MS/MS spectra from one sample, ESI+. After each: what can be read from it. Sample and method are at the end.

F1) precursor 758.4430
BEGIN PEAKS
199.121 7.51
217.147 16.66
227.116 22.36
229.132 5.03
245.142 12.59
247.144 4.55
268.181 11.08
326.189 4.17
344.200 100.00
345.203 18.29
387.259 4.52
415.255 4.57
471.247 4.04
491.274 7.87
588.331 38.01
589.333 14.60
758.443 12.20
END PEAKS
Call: Candidate ion formulas, none certain: C49H60NO6+ (94% of fragment height). Retention 3.5 min.

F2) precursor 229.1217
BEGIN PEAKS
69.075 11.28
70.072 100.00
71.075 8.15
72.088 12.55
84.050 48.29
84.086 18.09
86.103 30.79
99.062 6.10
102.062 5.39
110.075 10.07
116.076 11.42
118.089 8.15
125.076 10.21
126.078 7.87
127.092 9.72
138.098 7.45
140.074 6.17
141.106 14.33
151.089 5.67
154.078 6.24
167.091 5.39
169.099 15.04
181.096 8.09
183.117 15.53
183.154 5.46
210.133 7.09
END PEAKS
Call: Mass differences fit CH2O2 to 183.117, C2H4O2 to 169.099. Retention 0.5 min.

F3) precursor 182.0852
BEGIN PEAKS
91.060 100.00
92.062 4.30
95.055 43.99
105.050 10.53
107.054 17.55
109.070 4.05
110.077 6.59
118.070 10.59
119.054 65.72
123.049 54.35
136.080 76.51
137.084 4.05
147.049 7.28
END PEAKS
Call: Mass differences fit CH2O2 to 136.080, CH2O2 + H2O to 118.070, C2H5NO2 to 107.054. Retention 0.8 min.

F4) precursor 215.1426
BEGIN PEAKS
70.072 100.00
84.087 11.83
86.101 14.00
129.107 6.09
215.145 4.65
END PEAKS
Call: Tentative composition C15H19O+. May be an in-source fragment. Much of the strong signal is not assigned to this ion. Retention 0.8 min.

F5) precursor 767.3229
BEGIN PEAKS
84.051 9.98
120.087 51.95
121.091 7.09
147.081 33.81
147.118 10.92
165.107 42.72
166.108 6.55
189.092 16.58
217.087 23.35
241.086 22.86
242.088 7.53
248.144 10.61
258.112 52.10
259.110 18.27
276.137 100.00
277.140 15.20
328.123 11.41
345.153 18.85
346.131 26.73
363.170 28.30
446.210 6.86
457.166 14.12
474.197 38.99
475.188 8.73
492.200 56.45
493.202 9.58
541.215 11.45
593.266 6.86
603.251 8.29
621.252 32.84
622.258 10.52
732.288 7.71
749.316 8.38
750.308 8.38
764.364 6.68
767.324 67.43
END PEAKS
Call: [M+H]+ of C32H46N8O14; a weak lead is NC(=O)CCC(NC(=O)C(CCC(=O)O)NC(=O)C(CCC(=O)O)NC(=O)C(CO)NC(=O)C(CCC(N)=O)NC(=O)C(N)Cc1ccccc1)C(=O)O or something close to it. Likely class: Polypeptides. Retention 1.8 min.
Peak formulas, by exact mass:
- 767.324: C32H47N8O14+ (precursor)
- 749.316: C32H45N8O13+
- 732.288: C32H42N7O13+
- 248.144: C18H18N+
- 241.086: C15H13O3+
- 217.087: C13H13O3+
- 189.092: C12H13O2+
- 147.118: C11H15+
- 147.081: C10H11O+
Chance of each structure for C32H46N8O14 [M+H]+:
- 0.36 NC(=O)CCC(NC(=O)C(CCC(=O)O)NC(=O)C(CCC(=O)O)NC(=O)C(CO)NC(=O)C(CCC(N)=O)NC(=O)C(N)Cc1ccccc1)C(=O)O
- 0.64 none of these

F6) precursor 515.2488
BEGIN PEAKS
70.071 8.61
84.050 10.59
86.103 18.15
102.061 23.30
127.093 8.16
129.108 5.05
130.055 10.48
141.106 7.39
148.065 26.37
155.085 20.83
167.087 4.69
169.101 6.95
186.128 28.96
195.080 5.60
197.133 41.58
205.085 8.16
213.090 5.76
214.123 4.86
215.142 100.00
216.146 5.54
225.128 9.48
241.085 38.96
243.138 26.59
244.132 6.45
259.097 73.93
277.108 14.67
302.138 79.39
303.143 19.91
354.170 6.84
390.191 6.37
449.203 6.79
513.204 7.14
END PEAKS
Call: Tentative composition C21H35N6O9+. Retention 1.6 min.
Peak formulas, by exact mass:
- 225.128: C16H17O+
- 215.142: C15H19O+
- 214.123: C14H16NO+
- 197.133: C15H17+
- 195.080: C14H11O+
- 186.128: C13H16N+
- 169.101: C13H13+
- 167.087: C13H11+
- 155.085: C12H11+

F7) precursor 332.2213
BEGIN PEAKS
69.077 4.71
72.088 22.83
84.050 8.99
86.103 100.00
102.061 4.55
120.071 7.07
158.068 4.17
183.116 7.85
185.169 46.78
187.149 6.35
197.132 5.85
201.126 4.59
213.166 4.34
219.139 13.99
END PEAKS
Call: Tentative composition C15H30N3O5+. Much of the strong signal is not assigned to this ion. Retention 1.4 min.

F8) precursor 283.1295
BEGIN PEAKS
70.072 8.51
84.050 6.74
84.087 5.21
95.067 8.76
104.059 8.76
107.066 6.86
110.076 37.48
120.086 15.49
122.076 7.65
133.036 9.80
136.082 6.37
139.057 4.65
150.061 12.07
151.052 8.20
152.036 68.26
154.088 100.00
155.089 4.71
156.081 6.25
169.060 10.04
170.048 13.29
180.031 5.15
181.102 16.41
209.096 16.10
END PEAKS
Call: Tentative composition C11H20N2NaO5+. The call may need more than this one scan. Much of the strong signal is not assigned to this ion. Retention 0.7 min.

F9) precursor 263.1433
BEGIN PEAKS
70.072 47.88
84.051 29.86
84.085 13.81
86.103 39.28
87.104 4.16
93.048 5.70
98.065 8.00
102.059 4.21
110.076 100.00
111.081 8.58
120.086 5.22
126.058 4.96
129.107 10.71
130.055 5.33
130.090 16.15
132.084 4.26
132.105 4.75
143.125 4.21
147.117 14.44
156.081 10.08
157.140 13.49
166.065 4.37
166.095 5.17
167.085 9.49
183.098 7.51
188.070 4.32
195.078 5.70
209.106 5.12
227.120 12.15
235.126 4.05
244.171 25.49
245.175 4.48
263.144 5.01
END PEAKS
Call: Mass differences fit 2 H2O to 227.120. Retention 1.7 min.

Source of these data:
Species: Staphylococcus aureus
MS platform: maXis
Preparation in this study: Untargeted reversed-phase C18 HRLC-MS/MS on a maXis instrument.
Sample metadata: medium: RPMI; method: RP-C18 untargeted LC-MS/MS, maXis
Project: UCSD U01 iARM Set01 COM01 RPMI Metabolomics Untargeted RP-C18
